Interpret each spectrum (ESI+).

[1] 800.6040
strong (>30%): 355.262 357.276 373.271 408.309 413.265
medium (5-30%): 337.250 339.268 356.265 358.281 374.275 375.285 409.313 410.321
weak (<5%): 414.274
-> Ion formula probably C48H82NO8+. Retention time: 5.7 min.
Annotated peaks: m/z 413.265 C26H37O4+ | m/z 408.309 C24H42NO4+ | m/z 373.271 C24H37O3+ | m/z 357.276 C24H37O2+ | m/z 355.262 C24H35O2+ | m/z 339.268 C24H35O+ | m/z 337.250 C24H33O+

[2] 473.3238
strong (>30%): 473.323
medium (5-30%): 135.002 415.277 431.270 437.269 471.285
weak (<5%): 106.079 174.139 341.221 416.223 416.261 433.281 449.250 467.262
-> Ion formula C27H46NaO5+; adduct and structure open. This scan alone may not settle the call. Retention time: 5.8 min.

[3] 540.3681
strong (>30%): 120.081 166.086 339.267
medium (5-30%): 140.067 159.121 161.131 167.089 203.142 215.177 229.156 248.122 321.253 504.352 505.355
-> [M+H]+ of C33H49NO5; best candidate, uncertain: Phe-DCA, CC(CCC(=O)NC(Cc1ccccc1)C(=O)O)C1CCC2C3CCC4CC(O)CCC4(C)C3CC(O)C12C. Likely class: Steroids and steroid derivatives. Retention time: 5.9 min.
Candidates for C33H49NO5 [M+H]+, with the chance of each: Phe-DCA, CC(CCC(=O)NC(Cc1ccccc1)C(=O)O)C1CCC2C3CCC4CC(O)CCC4(C)C3CC(O)C12C 0.70 | Phenylalanine conjugated chenodeoxycholic acid, CC(CCC(=O)NC(Cc1ccccc1)C(=O)O)C1CCC2C3C(O)CC4CC(O)CCC4(C)C3CCC12C 0.04 | other 0.26
Annotated peaks: m/z 339.267 C24H35O+ | m/z 229.156 C16H21O+ | m/z 215.177 C16H23+ | m/z 203.142 C14H19O+ | m/z 166.086 C9H12NO2+ | m/z 161.131 C12H17+ | m/z 120.081 C8H10N+

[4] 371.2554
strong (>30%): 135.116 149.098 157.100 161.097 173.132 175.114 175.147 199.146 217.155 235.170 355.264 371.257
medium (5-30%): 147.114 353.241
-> Likely 3-oxochola-4,6-dien-24-oate, CC(CCC(=O)O)C1CCC2C3C=CC4=CC(=O)CCC4(C)C3CCC12C (C24H34O3, [M+H]+). Retention time: 6.1 min.

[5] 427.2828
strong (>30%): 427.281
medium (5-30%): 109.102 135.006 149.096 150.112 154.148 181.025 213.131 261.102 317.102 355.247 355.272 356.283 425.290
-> Ion formula C25H40NaO4+; adduct and structure open. This ion alone may not settle the call. Retention time: 6.2 min.

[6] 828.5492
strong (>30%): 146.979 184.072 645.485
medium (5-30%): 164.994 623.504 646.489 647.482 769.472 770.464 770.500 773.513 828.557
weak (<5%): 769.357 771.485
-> Ion formula probably C46H80NNaO8P+. Retention time: 7.1 min.
Annotated peaks: m/z 828.557 C46H80NNaO8P+ (precursor) | m/z 771.485 C43H73NaO8P+ (loss of C3H7N) | m/z 769.472 C43H71NaO8P+ (loss of C3H9N)

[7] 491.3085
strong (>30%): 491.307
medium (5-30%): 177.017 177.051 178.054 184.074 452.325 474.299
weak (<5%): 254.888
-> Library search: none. Candidate ion formulas, none certain: C23H49NaO7P+ (score 0.10, explains 78%). Retention time: 7.2 min.

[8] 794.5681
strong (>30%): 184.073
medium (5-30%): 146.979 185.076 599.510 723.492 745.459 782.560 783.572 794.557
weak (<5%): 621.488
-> Ion formula probably C45H81NO8P+. Retention time: 7.4 min.
Annotated peaks: m/z 723.492 C41H72O8P+ (loss of C4H9N) | m/z 621.488 C34H70O7P+ | m/z 184.073 C5H15NO4P+

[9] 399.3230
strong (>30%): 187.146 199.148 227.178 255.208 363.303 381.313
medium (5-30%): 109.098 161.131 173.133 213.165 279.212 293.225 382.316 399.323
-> Ion formula probably C27H43O2+. Likely class: Steroids and steroid derivatives. Retention time: 7.5 min.
Candidates, with the chance of each: Tacalcitol, C=C1C(=CC=C2CCCC3(C)C2CCC3C(C)CCC(O)C(C)C)CC(O)CC1O as [M+H-H2O]+ 0.09 | CC(C)C(=O)C=CC(C)C1CCC2C3CC=C4CCC(O)CC4(C)C3CCC12C as [M+H]+ 0.03 | other 0.88
Annotated peaks: m/z 399.323 C27H43O2+ (precursor) | m/z 381.313 C27H41O+ (loss of H2O) | m/z 363.303 C27H39+ (loss of 2 H2O) | m/z 255.208 C19H27+ | m/z 227.178 C17H23+ | m/z 213.165 C16H21+ | m/z 199.148 C15H19+ | m/z 187.146 C14H19+ | m/z 173.133 C13H17+ | m/z 161.131 C12H17+

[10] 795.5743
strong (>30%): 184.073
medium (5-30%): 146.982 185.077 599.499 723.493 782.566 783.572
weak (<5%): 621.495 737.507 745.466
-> Ion formula probably C45H81NO8P+. Retention time: 7.5 min.

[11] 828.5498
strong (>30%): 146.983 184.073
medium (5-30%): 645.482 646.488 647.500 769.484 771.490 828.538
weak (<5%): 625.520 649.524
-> Likely formula C48H78NO8P ([M+H]+, ion C48H79NO8P+). Likely class: Glycerophospholipids. Retention time: 7.7 min.
Annotated peaks: m/z 771.490 C45H72O8P+ (loss of C3H7N) | m/z 769.484 C45H70O8P+ (loss of C3H9N) | m/z 184.073 C5H15NO4P+ | m/z 146.983 C4H4O4P+

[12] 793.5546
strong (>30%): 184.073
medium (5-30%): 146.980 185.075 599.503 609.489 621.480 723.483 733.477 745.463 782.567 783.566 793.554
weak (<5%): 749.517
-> Ion formula probably C45H79NO8P+. Retention time: 7.8 min.

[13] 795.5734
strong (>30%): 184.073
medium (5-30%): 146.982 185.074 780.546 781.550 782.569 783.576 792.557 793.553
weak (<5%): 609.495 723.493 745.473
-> A weak lead: SM 38:2;O2, C43H85N2O6P, [M+K]+. Retention time: 8.0 min.

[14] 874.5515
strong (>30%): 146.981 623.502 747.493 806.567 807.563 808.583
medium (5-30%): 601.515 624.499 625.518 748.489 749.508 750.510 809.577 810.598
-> Ion formula probably C47H82NNaO10P+. This ion alone may not settle the call. Retention time: 8.3 min.
Annotated peaks: m/z 146.981 C2H5NaO4P+

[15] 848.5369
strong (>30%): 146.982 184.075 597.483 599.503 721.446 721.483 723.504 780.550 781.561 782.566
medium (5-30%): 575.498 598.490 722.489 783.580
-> Ion formula probably C45H80NNaO10P+. This ion alone may not settle the call. Retention time: 8.6 min.
Annotated peaks: m/z 184.075 C12H10NO+ | m/z 146.982 C2H5NaO4P+

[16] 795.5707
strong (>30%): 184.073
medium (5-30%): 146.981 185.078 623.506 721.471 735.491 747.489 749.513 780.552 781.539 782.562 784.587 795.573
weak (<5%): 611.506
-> Ion formula probably C45H81NO8P+. Retention time: 8.7 min.

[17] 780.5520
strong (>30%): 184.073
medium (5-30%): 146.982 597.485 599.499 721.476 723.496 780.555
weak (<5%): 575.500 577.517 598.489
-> Ion formula probably C42H80NNaO8P+. Likely class: Glycerophospholipids. Retention time: 8.7 min.
Annotated peaks: m/z 780.555 C42H80NNaO8P+ (precursor) | m/z 723.496 C39H73NaO8P+ (loss of C3H7N) | m/z 721.476 C39H71NaO8P+ (loss of C3H9N) | m/z 146.982 C2H5NaO4P+

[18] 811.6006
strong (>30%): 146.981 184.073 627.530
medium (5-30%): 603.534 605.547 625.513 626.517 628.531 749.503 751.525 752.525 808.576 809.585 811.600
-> Ion formula probably C46H85NO8P+. The selected precursor is its M+1 isotope peak. Retention time: 8.8 min.

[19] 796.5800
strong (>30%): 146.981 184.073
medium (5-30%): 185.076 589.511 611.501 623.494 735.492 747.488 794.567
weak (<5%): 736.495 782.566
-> Ion formula probably C45H83NO8P+. Retention time: 8.8 min.
Annotated peaks: m/z 782.566 C44H81NO8P+ (loss of CH2) | m/z 623.494 C34H72O7P+ | m/z 184.073 C5H15NO4P+

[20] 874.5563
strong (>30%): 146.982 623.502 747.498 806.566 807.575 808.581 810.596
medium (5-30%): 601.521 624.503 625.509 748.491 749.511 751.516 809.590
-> Ion formula probably C47H82NNaO10P+. This ion alone may not settle the call. Retention time: 8.9 min.
Annotated peaks: m/z 146.982 C2H5NaO4P+

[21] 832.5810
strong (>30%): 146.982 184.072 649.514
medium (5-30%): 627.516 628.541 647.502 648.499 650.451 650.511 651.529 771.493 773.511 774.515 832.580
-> Ion formula probably C46H84NNaO8P+. Retention time: 8.9 min.
Annotated peaks: m/z 832.580 C46H84NNaO8P+ (precursor) | m/z 773.511 C43H75NaO8P+ (loss of C3H9N) | m/z 146.982 C2H5NaO4P+

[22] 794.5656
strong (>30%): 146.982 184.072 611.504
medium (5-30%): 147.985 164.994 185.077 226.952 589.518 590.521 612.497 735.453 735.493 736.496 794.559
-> Ion formula probably C45H81NO8P+. This scan alone may not settle the call. Retention time: 9.2 min.
Annotated peaks: m/z 794.559 C45H81NO8P+ (precursor) | m/z 736.496 C41H71NO8P+ (loss of C4H10) | m/z 735.493 C42H72O8P+ (loss of C3H9N) | m/z 589.518 C38H69O4+ | m/z 184.072 C5H15NO4P+ | m/z 164.994 C4H6O5P+

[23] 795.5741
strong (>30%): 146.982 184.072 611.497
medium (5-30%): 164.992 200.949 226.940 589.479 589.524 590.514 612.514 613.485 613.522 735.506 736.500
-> Ion formula probably C45H81NO8P+. The selected precursor is its M+1 isotope peak. Retention time: 9.4 min.

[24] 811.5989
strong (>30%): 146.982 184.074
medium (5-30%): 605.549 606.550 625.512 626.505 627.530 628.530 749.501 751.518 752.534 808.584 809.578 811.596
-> Ion formula probably C46H85NO8P+. Likely class: Glycerophospholipids. The selected precursor is its M+1 isotope peak. Retention time: 9.4 min.

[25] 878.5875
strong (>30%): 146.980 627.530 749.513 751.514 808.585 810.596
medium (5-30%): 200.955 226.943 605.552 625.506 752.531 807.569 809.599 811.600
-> Ion formula probably C47H86NNaO10P+. This ion alone may not settle the call. Retention time: 9.4 min.
Annotated peaks: m/z 605.552 C39H73O4+ | m/z 200.955 C4H3NaO6P+ | m/z 146.980 C2H5NaO4P+

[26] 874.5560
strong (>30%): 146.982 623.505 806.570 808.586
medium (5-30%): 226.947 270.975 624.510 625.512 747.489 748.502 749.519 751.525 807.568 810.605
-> Ion formula probably C47H82NNaO10P+. This ion alone may not settle the call. Retention time: 9.5 min.
Annotated peaks: m/z 146.982 C2H5NaO4P+

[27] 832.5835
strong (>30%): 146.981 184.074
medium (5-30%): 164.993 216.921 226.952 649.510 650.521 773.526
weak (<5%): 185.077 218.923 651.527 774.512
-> Likely formula C48H82NO8P ([M+H]+, ion C48H83NO8P+). Likely class: Glycerophospholipids. Retention time: 9.5 min.
Annotated peaks: m/z 774.512 C44H73NO8P+ (loss of C4H10) | m/z 650.521 C39H73NO4P+

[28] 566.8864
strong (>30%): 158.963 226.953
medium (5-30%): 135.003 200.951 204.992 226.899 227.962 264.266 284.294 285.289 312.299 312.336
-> Reads as inorganic or metal-containing ion. Retention time: 9.6 min.

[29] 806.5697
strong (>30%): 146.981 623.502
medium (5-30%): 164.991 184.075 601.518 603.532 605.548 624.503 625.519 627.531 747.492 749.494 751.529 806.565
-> Ion formula probably C46H81NO8P+. Likely class: Glycerophospholipids. Retention time: 9.8 min.
Annotated peaks: m/z 806.565 C46H81NO8P+ (precursor) | m/z 751.529 C43H76O8P+ (loss of C3H5N) | m/z 747.492 C43H72O8P+ (loss of C3H9N) | m/z 605.548 C39H73O4+ | m/z 603.532 C39H71O4+ | m/z 601.518 C39H69O4+

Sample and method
Source given for the study: animalia
MS platform: maXis
Preparation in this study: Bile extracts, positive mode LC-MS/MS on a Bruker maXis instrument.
Material: bile
Method: positive mode LC-MS/MS, maXis
Project: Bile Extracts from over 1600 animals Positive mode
